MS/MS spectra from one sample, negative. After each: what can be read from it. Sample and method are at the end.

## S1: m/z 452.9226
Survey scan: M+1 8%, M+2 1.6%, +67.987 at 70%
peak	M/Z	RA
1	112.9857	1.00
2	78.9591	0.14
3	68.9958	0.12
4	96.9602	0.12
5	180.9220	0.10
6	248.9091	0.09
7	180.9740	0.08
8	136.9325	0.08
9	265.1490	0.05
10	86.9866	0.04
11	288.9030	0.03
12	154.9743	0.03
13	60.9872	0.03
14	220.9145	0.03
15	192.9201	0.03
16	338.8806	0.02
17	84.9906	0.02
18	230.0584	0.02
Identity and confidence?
Likely inorganic or metal-containing ion. (p = 0.80). Retention 609 s. CE 60.

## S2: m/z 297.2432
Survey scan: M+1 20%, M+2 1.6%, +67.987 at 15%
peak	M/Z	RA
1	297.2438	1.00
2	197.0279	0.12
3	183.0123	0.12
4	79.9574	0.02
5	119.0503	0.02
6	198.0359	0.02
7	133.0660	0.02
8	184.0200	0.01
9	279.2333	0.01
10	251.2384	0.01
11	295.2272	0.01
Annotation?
Ion formula C18H33O3-; adduct and structure open. Retention 607 s. CE 60.

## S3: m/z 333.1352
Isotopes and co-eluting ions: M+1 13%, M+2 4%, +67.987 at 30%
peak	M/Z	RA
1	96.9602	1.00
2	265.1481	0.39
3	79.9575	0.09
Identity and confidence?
[M-H+HCOONa]- of C12H26O4S; probably Dodecyl sulfate, CCCCCCCCCCCCOS(=O)(=O)O or a near isomer. Class: Organic sulfuric acids and derivatives. Another ion of the same compound would help confirm this. (p = 0.82). Retention 610 s. CE 60.
Peak formulas, by exact mass: 265.1481 C12H25O4S- loss of CHNaO2 | 96.9602 HO4S-

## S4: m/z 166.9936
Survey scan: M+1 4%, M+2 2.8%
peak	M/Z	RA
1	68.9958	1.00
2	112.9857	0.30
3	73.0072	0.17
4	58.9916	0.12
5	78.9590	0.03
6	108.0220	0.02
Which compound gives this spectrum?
[M-H]- of C3H2F6O, probably Hexafluoro-2-propanol, OC(C(F)(F)F)C(F)(F)F. (p = 0.72). Retention 608 s. CE 60.
Structure candidates for C3H2F6O [M-H]-, most likely first: Hexafluoro-2-propanol, OC(C(F)(F)F)C(F)(F)F: 72% | not listed: 28%
Peak formulas, by exact mass: 68.9958 CF3- loss of C2HF3O

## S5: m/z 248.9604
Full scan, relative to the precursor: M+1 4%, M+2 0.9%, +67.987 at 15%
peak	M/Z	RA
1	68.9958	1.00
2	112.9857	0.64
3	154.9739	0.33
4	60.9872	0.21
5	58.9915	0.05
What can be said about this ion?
Likely inorganic or metal-containing ion. (p = 0.80). Retention 600 s. CE 60.

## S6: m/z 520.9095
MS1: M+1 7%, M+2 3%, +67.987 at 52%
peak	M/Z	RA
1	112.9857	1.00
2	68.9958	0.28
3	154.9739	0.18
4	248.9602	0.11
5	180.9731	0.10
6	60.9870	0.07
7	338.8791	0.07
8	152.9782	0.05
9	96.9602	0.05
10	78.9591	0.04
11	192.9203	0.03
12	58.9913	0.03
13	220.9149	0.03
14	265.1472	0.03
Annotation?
Likely inorganic or metal-containing ion. (p = 0.80). Retention 611 s. CE 60.

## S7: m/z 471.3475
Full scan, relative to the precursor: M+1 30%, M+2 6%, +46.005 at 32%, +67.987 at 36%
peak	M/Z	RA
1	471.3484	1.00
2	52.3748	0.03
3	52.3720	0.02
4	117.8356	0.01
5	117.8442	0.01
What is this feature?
Ion formula probably C30H47O4-. A better scan would help confirm this. Retention 607 s. CE 60.

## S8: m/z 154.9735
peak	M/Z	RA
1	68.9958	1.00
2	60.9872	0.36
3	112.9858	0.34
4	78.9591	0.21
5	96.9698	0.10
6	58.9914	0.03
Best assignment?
Likely inorganic or metal-containing ion. (p = 0.80). Retention 602 s. CE 60.

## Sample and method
Organism or sample type: Quercus ilex
Acquired on: Thermo Q Exactive Orbitrap
Study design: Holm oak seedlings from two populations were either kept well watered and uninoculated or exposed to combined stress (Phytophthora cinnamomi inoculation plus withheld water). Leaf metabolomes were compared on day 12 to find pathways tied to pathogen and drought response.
Time: day 12
Material: leaf
Method: negative mode
Treatment: combined stress (P. cinnamomi inoculation plus drought)
Run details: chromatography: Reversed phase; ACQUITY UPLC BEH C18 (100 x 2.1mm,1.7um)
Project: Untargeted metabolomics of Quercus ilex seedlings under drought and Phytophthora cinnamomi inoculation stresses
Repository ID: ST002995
